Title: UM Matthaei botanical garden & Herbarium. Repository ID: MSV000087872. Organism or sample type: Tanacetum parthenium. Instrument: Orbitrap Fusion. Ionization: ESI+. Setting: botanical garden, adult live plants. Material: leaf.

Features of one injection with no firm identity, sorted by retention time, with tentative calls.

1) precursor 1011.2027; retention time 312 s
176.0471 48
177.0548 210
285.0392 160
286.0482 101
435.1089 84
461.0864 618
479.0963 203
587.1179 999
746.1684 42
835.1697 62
Tentative composition C44H44NaO26+. This ion alone may not settle the call.
Fragment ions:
835.1697 C38H36NaO20+
435.1089 C24H19O8+
286.0482 C15H10O6+•
285.0392 C15H9O6+
177.0548 C10H9O3+

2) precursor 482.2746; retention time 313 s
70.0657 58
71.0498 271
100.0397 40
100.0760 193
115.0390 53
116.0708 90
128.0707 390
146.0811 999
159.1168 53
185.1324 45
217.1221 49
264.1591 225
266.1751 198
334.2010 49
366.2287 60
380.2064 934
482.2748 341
Tentative formulas, best first: C25H40NO8+ (score 0.82, explains 97%). If C25H40NO8+: main product ions: 380.2064 C20H30NO6+, 366.2287 C20H32NO5+, 334.2010 C19H28NO4+, 266.1751 C15H24NO3+, 264.1591 C15H22NO3+, 217.1221 C14H17O2+, 185.1324 C14H17+, 159.1168 C12H15+, 115.0390 C5H7O3+, 71.0498 C4H7O+.

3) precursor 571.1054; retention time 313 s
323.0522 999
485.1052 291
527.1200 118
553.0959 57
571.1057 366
[M+Na]+ of C25H24O14; a weak lead is COc1c(OC2OC(COC(=O)CC(=O)O)C(O)C(O)C2O)cc2oc(-c3ccc(O)cc3)cc(=O)c2c1O or something close to it.
Fragment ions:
571.1057 C25H24NaO14+ precursor
553.0959 C25H22NaO13+ (H2O lost)
485.1052 C22H22NaO11+ (C3H2O3 lost)
323.0522 C16H12NaO6+

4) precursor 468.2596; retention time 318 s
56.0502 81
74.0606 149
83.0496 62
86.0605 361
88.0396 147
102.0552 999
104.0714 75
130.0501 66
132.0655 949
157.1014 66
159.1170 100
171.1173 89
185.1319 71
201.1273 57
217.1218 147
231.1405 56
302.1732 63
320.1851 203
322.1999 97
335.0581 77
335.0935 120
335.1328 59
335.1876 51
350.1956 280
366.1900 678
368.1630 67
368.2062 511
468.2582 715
Tentative formulas, best first: C24H38NO8+ (score 0.77, explains 93%). If C24H38NO8+: peaks explained: 368.2062 C19H30NO6+, 366.1900 C19H28NO6+, 350.1956 C19H28NO5+, 322.1999 C18H28NO4+, 320.1851 C18H26NO4+, 217.1218 C14H17O2+, 201.1273 C14H17O+, 185.1319 C14H17+, 171.1173 C13H15+, 159.1170 C12H15+, 157.1014 C12H13+, 83.0496 C5H7O+.

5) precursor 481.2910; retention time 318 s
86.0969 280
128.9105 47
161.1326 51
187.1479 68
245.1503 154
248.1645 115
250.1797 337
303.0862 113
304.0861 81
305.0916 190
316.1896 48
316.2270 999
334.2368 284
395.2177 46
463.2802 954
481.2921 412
Tentative formulas, best first: C25H41N2O7+ (score 0.80, explains 81%). If C25H41N2O7+: fragment formulas: 463.2802 C25H39N2O6+, 395.2177 C20H31N2O6+, 334.2368 C20H32NO3+, 316.2270 C20H30NO2+, 316.1896 C19H26NO3+, 250.1797 C15H24NO2+, 248.1645 C15H22NO2+, 245.1503 C11H21N2O4+, 187.1479 C14H19+, 161.1326 C12H17+, 86.0969 C5H12N+. Mass differences fit H2O to 463.2802.

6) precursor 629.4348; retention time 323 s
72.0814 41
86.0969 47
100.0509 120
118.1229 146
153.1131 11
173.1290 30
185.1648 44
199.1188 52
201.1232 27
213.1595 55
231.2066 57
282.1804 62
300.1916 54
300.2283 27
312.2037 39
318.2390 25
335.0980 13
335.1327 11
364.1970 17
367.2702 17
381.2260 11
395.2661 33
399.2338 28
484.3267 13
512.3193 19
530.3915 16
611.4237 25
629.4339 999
Mass differences fit H2O to 611.4237. By mass alone: 153.1131 C7H13N4+, 118.1229 C6H16NO+, 86.0969 C5H12N+, 72.0814 C4H10N+. Possible markers: 86.0969 (leucine or isoleucine immonium).

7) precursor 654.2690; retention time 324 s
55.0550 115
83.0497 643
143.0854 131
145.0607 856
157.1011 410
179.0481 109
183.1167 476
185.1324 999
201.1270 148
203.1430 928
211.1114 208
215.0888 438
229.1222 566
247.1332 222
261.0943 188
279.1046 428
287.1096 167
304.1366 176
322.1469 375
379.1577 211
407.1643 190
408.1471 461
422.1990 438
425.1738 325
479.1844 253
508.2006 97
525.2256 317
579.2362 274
Likely formula C30H43N3O11S ([M+H]+, ion C30H44N3O11S+). Likely class: Carboxylic acids and derivatives.
Fragment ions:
579.2362 C28H39N2O9S+ (C2H5NO2 lost)
525.2256 C25H37N2O8S+
508.2006 C25H34NO8S+
479.1844 C23H31N2O7S+
422.1990 C22H32NO5S+
408.1471 C20H26NO6S+
379.1577 C20H27O5S+
322.1469 C17H24NO3S+
279.1046 C15H19O3S+
247.1332 C15H19O3+
229.1222 C15H17O2+
215.0888 C14H15S+
203.1430 C14H19O+
201.1270 C14H17O+
185.1324 C14H17+
183.1167 C14H15+
157.1011 C12H13+
145.0607 C5H9N2O3+
143.0854 C11H11+
83.0497 C5H7O+
55.0550 C4H7+

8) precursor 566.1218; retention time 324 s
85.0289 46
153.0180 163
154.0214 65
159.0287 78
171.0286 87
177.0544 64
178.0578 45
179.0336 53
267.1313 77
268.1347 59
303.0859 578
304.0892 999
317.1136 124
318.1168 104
No annotation.
